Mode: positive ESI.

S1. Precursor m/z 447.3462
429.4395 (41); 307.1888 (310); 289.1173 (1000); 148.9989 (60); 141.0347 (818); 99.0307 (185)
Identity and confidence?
Ion formula probably C28H47O4+. This scan alone may not settle the call. Retention time: 4848 s.

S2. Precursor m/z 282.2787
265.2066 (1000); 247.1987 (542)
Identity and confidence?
Ion formula probably C18H36NO+. This scan alone may not settle the call. Much of the strong signal is not assigned to this ion. Retention time: 4857 s.

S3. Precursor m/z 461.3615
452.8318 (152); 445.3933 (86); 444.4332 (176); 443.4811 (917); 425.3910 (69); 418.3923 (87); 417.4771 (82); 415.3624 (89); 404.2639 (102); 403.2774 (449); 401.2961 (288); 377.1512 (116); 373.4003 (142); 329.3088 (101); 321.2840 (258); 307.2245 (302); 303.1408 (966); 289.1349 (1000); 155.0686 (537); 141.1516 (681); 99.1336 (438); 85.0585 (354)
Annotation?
Ion formula C29H49O4+; adduct and structure open. This scan alone may not settle the call. Much of the strong signal is not assigned to this ion. Retention time: 4869 s.

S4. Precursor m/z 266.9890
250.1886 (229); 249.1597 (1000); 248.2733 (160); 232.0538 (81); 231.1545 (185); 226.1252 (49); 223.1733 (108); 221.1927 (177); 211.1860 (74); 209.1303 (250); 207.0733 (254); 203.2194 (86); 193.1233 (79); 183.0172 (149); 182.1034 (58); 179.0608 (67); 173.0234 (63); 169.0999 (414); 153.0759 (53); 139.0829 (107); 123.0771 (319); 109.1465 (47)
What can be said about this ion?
Reads as inorganic or metal-containing ion. This scan alone may not settle the call. Retention time: 4875 s.

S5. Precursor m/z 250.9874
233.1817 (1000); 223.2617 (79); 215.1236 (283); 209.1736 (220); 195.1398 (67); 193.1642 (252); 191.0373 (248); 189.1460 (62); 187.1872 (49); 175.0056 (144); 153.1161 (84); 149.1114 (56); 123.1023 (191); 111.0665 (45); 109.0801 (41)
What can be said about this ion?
Reads as inorganic or metal-containing ion. This scan alone may not settle the call. Retention time: 4886 s.

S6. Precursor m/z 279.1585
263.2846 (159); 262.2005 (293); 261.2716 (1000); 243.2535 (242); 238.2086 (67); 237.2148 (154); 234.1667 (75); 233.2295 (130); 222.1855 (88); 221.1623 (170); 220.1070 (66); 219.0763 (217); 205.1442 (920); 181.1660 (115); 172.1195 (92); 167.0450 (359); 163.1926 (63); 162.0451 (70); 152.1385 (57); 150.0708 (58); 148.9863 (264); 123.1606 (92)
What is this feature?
Ion formula C16H23O4+; adduct and structure open. This scan alone may not settle the call. Much of the strong signal is not assigned to this ion. Retention time: 4888 s.

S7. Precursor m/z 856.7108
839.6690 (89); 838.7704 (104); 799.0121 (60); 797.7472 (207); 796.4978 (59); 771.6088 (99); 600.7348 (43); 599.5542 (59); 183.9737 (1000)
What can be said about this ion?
Ion formula probably C50H99NO7P+. This scan alone may not settle the call. Much of the strong signal is not assigned to this ion. Retention time: 4889 s.

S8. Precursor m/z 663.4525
607.3901 (187) C38H56O4P+ (loss of C4H8); 551.3278 (698) C34H48O4P+ (loss of C8H16); 495.2650 (1000) C30H40O4P+ (loss of C12H24); 439.2024 (135) C26H32O4P+
Annotation?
Tentatively Tris(2,4-di-tert-butylphenyl)phosphate, CC(C)(C)c1ccc(OP(=O)(Oc2ccc(C(C)(C)C)cc2C(C)(C)C)Oc2ccc(C(C)(C)C)cc2C(C)(C)C)c(C(C)(C)C)c1 (C42H63O4P, [M+H]+). Retention time: 4892 s.
Chance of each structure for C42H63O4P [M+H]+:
  Tris(2,4-di-tert-butylphenyl)phosphate, CC(C)(C)c1ccc(OP(=O)(Oc2ccc(C(C)(C)C)cc2C(C)(C)C)Oc2ccc(C(C)(C)C)cc2C(C)(C)C)c(C(C)(C)C)c1: 0.54
  tris(3,5-ditert-butylphenyl) phosphate, CC(C)(C)c1cc(OP(=O)(Oc2cc(C(C)(C)C)cc(C(C)(C)C)c2)Oc2cc(C(C)(C)C)cc(C(C)(C)C)c2)cc(C(C)(C)C)c1: 0.04
  not listed: 0.42

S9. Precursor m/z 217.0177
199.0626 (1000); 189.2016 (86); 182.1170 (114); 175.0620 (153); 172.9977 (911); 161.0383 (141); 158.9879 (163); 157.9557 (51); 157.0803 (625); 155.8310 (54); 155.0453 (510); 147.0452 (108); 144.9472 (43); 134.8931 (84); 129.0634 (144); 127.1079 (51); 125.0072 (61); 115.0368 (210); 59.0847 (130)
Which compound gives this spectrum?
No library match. No confident formula. Retention time: 4894 s.

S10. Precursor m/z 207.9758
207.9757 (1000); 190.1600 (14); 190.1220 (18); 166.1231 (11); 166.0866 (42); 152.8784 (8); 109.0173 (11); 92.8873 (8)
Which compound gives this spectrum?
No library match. No confident formula. Retention time: 4894 s.

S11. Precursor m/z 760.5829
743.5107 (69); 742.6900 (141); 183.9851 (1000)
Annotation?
Ion formula C42H83NO8P+; adduct and structure open. This scan alone may not settle the call. Much of the strong signal is not assigned to this ion. Retention time: 4902 s.

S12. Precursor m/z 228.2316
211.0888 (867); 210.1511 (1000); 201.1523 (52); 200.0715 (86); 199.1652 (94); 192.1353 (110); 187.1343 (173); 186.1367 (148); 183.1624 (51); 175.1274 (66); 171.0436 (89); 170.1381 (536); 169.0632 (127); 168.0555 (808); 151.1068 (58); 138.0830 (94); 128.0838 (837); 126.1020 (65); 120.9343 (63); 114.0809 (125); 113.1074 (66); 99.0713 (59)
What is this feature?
Ion formula probably C14H30NO+. Much of the strong signal is not assigned to this ion. Retention time: 4903 s.

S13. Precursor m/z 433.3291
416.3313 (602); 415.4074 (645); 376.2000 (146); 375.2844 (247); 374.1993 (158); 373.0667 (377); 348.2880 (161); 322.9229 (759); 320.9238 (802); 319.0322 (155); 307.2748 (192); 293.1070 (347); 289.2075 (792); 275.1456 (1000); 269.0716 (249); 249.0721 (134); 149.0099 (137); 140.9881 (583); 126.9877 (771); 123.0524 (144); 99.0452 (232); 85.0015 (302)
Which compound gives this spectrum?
Ion formula probably C27H45O4+. This scan alone may not settle the call. Much of the strong signal is not assigned to this ion. Retention time: 4904 s.

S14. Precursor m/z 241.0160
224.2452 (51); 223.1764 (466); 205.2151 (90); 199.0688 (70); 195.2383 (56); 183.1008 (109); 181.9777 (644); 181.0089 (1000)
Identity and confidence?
Reads as inorganic or metal-containing ion. This scan alone may not settle the call. Retention time: 4906 s.

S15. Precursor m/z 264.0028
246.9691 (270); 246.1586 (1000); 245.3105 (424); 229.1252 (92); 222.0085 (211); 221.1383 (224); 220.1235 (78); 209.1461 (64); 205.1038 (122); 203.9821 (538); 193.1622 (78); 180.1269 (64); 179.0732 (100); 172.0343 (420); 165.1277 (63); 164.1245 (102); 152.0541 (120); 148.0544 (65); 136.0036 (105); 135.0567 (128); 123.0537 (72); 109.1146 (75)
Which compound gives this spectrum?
Ion formula probably C4H12NO8P2+. Retention time: 4907 s.

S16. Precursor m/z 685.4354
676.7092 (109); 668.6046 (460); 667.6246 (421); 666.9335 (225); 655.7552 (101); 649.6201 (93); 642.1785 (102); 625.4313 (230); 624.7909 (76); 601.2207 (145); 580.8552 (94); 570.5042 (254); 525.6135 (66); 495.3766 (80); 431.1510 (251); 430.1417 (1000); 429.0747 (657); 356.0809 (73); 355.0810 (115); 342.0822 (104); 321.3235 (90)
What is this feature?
Ion formula C42H63NaO4P+; adduct and structure open. This ion alone may not settle the call. Retention time: 4914 s.

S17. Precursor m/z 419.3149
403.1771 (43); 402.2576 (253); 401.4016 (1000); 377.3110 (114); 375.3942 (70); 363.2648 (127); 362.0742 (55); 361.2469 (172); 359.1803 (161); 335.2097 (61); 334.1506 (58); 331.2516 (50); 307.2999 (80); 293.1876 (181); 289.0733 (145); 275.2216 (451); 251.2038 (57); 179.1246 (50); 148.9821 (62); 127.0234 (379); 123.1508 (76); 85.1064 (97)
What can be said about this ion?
Ion formula probably C26H43O4+. This scan alone may not settle the call. Retention time: 4923 s.

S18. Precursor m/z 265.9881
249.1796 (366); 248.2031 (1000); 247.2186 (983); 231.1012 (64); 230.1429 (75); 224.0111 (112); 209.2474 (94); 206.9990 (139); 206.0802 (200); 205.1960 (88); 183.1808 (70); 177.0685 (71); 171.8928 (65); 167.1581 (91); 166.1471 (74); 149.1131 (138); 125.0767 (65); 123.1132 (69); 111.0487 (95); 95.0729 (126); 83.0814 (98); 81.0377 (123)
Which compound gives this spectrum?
Reads as inorganic or metal-containing ion. This scan alone may not settle the call. Retention time: 4928 s.

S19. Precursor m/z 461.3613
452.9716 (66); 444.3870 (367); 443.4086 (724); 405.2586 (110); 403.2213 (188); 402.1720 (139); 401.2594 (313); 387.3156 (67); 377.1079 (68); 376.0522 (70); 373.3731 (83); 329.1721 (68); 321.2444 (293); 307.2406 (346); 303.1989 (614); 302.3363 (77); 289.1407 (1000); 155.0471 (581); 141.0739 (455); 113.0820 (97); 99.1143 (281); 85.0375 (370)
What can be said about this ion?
Ion formula probably C29H49O4+. This scan alone may not settle the call. Much of the strong signal is not assigned to this ion. Retention time: 4930 s.

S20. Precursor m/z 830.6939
813.5085 (83); 812.7457 (143); 772.9401 (97); 771.6245 (77) C45H88O7P+ (loss of C3H9N); 770.7322 (124); 768.8465 (46); 748.9404 (73); 746.4852 (80); 689.6204 (76) C41H86O5P+ (loss of C7H11NO2); 546.3857 (60); 533.3827 (49); 349.0261 (48); 310.2305 (53); 183.9639 (1000) C2H3NO7P+
Annotation?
Tentatively the lipid PC O-40:1 (C48H96NO7P, [M+H]+). This scan alone may not settle the call. Retention time: 4938 s.

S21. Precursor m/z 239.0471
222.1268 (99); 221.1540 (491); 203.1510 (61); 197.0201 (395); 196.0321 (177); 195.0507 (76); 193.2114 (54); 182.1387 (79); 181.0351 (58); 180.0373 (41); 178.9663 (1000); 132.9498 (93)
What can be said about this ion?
Reads as inorganic or metal-containing ion. This scan alone may not settle the call. Retention time: 4940 s.

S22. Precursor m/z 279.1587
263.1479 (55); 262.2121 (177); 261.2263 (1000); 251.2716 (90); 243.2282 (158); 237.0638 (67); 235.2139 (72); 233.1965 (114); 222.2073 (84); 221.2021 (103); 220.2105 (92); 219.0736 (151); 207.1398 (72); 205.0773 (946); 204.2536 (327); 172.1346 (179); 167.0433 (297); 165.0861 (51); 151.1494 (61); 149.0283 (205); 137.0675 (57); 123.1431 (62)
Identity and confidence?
Ion formula C16H23O4+; adduct and structure open. This scan alone may not settle the call. Much of the strong signal is not assigned to this ion. Retention time: 4947 s.

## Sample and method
Organism or sample type: Homo sapiens
Mass spectrometer: LTQ Orbitrap Velos
Study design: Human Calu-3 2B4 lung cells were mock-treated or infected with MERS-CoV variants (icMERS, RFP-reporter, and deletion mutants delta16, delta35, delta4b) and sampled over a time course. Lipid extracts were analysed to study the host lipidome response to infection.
Treatment: MERS-CoV expressing RFP infection
Time: 7 hours
Method: lipidomics, positive mode
Material: Calu-3 2B4 cells
Project: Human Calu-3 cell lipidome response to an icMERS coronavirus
